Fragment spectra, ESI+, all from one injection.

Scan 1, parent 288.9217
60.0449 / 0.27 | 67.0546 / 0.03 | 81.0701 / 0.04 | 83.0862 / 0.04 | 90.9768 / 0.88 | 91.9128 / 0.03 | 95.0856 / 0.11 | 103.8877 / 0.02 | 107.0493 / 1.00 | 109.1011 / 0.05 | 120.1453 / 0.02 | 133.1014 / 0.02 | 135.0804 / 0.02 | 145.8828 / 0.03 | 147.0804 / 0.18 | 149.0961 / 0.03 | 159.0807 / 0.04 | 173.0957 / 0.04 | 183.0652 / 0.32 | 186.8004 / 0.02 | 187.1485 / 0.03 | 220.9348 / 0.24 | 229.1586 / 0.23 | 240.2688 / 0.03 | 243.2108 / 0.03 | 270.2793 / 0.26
By mass alone: 60.0449 C2H6NO+. Eluted at 335 s.

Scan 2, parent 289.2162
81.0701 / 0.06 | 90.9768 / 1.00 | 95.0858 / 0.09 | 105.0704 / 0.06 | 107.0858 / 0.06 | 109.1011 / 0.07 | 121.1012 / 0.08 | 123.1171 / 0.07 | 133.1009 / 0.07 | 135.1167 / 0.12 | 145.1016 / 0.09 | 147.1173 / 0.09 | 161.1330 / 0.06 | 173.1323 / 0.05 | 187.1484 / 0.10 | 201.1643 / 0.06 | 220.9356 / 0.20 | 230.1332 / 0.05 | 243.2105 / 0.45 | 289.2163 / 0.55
Ion formula C19H29O2+; adduct and structure open. Some main peaks are unassigned, so the spectrum may be mixed. Eluted at 348 s.

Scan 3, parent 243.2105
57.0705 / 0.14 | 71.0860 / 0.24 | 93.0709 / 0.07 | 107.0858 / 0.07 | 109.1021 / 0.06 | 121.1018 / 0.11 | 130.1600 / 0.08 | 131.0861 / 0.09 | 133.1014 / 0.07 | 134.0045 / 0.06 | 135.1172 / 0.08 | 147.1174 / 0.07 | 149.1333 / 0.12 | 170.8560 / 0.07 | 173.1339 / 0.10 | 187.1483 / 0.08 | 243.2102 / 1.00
Ion formula C18H27+; adduct and structure open. A better scan would help confirm this. Eluted at 320 s.
Peak formulas, by exact mass: 243.2102 C18H27+ (precursor); 187.1483 C14H19+ (C4H8 lost); 149.1333 C11H17+ (C7H10 lost); 147.1174 C11H15+ (C7H12 lost); 135.1172 C10H15+; 133.1014 C10H13+; 131.0861 C10H11+; 121.1018 C9H13+; 109.1021 C8H13+; 107.0858 C8H11+; 93.0709 C7H9+; 71.0860 C5H11+; 57.0705 C4H9+

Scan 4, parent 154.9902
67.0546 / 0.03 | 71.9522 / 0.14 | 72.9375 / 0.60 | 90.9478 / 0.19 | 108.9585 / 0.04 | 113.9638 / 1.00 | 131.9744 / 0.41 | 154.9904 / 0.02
Likely inorganic or metal-containing ion. Eluted at 336 s.

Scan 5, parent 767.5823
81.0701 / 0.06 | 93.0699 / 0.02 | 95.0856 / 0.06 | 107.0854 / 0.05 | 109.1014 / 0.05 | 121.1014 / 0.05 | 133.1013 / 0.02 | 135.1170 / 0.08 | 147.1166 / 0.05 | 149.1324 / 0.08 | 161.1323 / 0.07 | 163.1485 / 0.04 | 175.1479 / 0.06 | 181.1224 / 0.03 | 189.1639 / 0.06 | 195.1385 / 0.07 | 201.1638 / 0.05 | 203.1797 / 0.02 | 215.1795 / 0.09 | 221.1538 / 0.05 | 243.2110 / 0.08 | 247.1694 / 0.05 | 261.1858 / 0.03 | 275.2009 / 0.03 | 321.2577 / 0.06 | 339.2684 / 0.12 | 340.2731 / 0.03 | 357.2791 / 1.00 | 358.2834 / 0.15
[M+H]+ of C48H78O7; a weak lead is CC(CCC(=O)OC1CCC2(C)C(CCC3C2CC(O)C2(C)C(C(C)CCC(=O)O)CCC32)C1)C1CCC2C3CCC4CC(O)CCC4(C)C3CC(O)C12C or something close to it. Class: Steroids and steroid derivatives. Eluted at 346 s.
Peak formulas, by exact mass: 357.2791 C24H37O2+; 339.2684 C24H35O+; 321.2577 C24H33+; 247.1694 C16H23O2+; 243.2110 C18H27+; 221.1538 C14H21O2+; 215.1795 C16H23+; 201.1638 C15H21+; 195.1385 C12H19O2+; 189.1639 C14H21+; 175.1479 C13H19+; 163.1485 C12H19+; 161.1323 C12H17+; 149.1324 C11H17+; 147.1166 C11H15+; 135.1170 C10H15+; 121.1014 C9H13+; 109.1014 C8H13+; 107.0854 C8H11+; 95.0856 C7H11+; 81.0701 C6H9+

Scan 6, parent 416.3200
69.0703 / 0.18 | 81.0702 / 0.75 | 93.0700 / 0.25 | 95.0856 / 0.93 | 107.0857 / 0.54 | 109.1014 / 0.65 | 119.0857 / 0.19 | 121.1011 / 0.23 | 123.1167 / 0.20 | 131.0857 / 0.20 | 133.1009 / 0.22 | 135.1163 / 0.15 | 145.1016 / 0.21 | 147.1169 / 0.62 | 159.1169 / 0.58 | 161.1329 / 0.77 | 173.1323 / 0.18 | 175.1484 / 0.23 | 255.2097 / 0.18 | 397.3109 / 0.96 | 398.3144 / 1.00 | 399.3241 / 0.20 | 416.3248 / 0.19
By mass alone: 173.1323 C13H17+, 161.1329 C12H17+, 159.1169 C12H15+, 147.1169 C11H15+, 145.1016 C11H13+, 135.1163 C10H15+, 133.1009 C10H13+, 131.0857 C10H11+, 123.1167 C9H15+, 121.1011 C9H13+, 119.0857 C9H11+, 109.1014 C8H13+, 107.0857 C8H11+, 95.0856 C7H11+, 93.0700 C7H9+, 81.0702 C6H9+, 69.0703 C5H9+. Eluted at 324 s.

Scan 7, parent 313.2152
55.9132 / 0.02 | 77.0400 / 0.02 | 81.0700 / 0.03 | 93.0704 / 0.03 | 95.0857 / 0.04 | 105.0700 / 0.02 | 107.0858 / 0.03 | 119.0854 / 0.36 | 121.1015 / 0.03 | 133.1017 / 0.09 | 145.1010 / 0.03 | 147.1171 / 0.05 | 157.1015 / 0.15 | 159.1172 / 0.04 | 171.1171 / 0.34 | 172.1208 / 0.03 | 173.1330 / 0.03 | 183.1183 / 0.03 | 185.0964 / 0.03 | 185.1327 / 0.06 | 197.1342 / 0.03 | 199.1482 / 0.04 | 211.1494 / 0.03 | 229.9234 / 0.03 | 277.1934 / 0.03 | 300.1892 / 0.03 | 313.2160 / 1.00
Tentative composition C21H29O2+. Eluted at 347 s.
Peak formulas, by exact mass: 313.2160 C21H29O2+ (precursor); 211.1494 C16H19+; 199.1482 C15H19+; 185.1327 C14H17+; 185.0964 C13H13O+; 173.1330 C13H17+; 171.1171 C13H15+; 159.1172 C12H15+; 157.1015 C12H13+; 147.1171 C11H15+; 145.1010 C11H13+; 133.1017 C10H13+; 121.1015 C9H13+; 119.0854 C9H11+; 107.0858 C8H11+; 105.0700 C8H9+; 95.0857 C7H11+; 93.0704 C7H9+; 81.0700 C6H9+

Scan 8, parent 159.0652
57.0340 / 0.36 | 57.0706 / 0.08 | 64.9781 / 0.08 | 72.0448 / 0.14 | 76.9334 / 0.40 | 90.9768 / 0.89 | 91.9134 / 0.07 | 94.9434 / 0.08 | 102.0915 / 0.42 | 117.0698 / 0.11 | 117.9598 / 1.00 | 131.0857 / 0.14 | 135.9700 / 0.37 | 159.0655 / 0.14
Tentative composition C7H11O4+. Eluted at 334 s.

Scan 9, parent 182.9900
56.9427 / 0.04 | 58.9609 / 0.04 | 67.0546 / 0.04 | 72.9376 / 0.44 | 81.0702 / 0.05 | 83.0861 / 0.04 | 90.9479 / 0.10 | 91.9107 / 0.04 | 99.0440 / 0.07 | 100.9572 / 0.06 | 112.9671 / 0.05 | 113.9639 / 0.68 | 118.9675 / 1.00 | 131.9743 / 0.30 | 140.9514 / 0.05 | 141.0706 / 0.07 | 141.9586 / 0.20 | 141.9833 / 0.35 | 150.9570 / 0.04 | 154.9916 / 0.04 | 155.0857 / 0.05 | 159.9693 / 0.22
Likely inorganic or metal-containing ion. Eluted at 318 s.

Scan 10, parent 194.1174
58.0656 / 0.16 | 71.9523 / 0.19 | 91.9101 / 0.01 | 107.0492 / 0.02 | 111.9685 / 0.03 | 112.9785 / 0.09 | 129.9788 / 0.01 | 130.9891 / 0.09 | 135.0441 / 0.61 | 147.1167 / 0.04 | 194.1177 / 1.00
Ion C11H16NO2+, likely [M]+ of C11H16NO2; structure open. Eluted at 348 s.
Structure candidates for C11H16NO2 [M]+, most likely first: (4-carboxyphenyl)methyl-trimethylazanium, C[N+](C)(C)Cc1ccc(C(=O)O)cc1 0.48; (3-carboxyphenyl)methyl-trimethylazanium, C[N+](C)(C)Cc1cccc(C(=O)O)c1 0.03; other 0.49
Peak formulas, by exact mass: 194.1177 C11H16NO2+ (precursor); 135.0441 C8H7O2+ (C3H9N lost); 58.0656 C3H8N+

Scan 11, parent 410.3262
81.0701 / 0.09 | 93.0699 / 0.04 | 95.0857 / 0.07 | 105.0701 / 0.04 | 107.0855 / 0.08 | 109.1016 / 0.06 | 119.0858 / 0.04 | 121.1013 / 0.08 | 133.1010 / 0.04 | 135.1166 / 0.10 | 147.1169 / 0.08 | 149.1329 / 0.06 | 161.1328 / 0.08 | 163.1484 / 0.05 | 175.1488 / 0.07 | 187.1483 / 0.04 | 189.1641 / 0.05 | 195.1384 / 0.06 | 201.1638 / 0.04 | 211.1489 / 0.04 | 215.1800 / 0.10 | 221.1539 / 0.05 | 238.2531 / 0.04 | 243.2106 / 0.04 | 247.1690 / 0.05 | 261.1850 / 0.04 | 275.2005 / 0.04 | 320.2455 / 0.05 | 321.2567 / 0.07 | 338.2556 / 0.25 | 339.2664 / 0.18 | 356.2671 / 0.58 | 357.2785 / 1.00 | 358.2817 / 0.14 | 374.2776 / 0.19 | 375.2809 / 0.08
Likely Deoxycholic acid, CC(CCC(=O)O)C1CCC2C3CCC4CC(O)CCC4(C)C3CC(O)C12C or a close isomer (C24H40O4, [M+NH4]+). Eluted at 346 s.

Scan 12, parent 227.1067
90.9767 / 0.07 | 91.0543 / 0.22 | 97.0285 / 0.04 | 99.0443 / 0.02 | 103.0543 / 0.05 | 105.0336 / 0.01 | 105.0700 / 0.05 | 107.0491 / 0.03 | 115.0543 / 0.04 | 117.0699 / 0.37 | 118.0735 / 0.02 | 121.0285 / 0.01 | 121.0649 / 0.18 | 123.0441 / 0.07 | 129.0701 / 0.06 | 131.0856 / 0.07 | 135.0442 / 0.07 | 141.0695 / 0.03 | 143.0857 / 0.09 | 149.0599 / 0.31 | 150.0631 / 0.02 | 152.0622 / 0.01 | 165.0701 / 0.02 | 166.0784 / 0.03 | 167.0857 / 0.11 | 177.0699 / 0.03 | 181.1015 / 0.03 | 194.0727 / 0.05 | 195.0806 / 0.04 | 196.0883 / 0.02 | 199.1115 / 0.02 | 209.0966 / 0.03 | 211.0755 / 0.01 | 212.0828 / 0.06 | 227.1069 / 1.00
Tentatively Pinosylvin methyl ether, COc1cc(O)cc(C=Cc2ccccc2)c1 (C15H14O2, [M+H]+). Class: Stilbenes. Eluted at 332 s.
Structure candidates for C15H14O2 [M+H]+, most likely first: Pinosylvin methyl ether, COc1cc(O)cc(C=Cc2ccccc2)c1 0.65; C=C1C(OC)=CC(=O)C1C=Cc1ccccc1 0.04; 5-methoxy-2-[(E)-2-phenylethenyl]phenol, COc1ccc(C=Cc2ccccc2)c(O)c1 0.03; other 0.28
Peak formulas, by exact mass: 227.1069 C15H15O2+ (precursor); 212.0828 C14H12O2+•; 209.0966 C15H13O+ (H2O lost); 199.1115 C14H15O+ (CO lost); 195.0806 C14H11O+ (CH4O lost); 194.0727 C14H10O+•; 181.1015 C14H13+ (CH2O2 lost); 177.0699 C14H9+ (CH6O2 lost); 167.0857 C13H11+ (C2H4O2 lost); 165.0701 C13H9+ (C2H6O2 lost); 149.0599 C9H9O2+ (C6H6 lost); 143.0857 C11H11+ (C4H4O2 lost); 141.0695 C11H9+ (C4H6O2 lost); 135.0442 C8H7O2+ (C7H8 lost); 131.0856 C10H11+ (C5H4O2 lost); 129.0701 C10H9+ (C5H6O2 lost); 123.0441 C7H7O2+; 121.0649 C8H9O+; 117.0699 C9H9+; 115.0543 C9H7+; 107.0491 C7H7O+; 105.0700 C8H9+; 103.0543 C8H7+; 99.0443 C5H7O2+; 97.0285 C5H5O2+; 91.0543 C7H7+

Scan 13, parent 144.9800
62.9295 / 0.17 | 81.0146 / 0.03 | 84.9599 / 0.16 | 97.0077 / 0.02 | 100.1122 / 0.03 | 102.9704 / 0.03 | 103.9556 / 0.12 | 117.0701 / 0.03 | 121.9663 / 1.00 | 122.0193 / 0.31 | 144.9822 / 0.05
Likely inorganic or metal-containing ion. Eluted at 328 s.

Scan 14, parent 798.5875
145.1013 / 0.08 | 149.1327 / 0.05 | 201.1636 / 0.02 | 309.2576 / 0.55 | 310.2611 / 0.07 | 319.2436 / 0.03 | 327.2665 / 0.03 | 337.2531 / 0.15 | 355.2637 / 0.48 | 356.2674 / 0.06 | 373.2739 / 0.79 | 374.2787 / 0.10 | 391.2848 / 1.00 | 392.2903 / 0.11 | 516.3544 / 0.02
Likely 12-Ketolithocholic acid, CC(CCC(=O)O)C1CCC2C3CCC4CC(O)CCC4(C)C3CC(=O)C12C or a close isomer (C24H38O4, [2M+NH4]+). Class: Steroids and steroid derivatives. This ion alone may not settle the call. Eluted at 326 s.
Peak formulas, by exact mass: 391.2848 C24H39O4+; 373.2739 C24H37O3+; 355.2637 C24H35O2+; 337.2531 C24H33O+; 309.2576 C23H33+; 149.1327 C11H17+; 145.1013 C11H13+

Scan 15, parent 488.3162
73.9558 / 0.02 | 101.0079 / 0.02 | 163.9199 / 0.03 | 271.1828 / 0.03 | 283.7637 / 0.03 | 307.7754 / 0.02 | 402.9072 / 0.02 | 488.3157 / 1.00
Tentative composition C27H47NNaO3S+. This ion alone may not settle the call. Eluted at 327 s.

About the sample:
Source: Rattus norvegicus
Mass spectrometer: Q Exactive
Preparation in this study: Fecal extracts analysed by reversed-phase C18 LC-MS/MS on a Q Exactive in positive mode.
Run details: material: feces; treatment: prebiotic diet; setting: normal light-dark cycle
Data set: ONR Primary - Rat - fecal
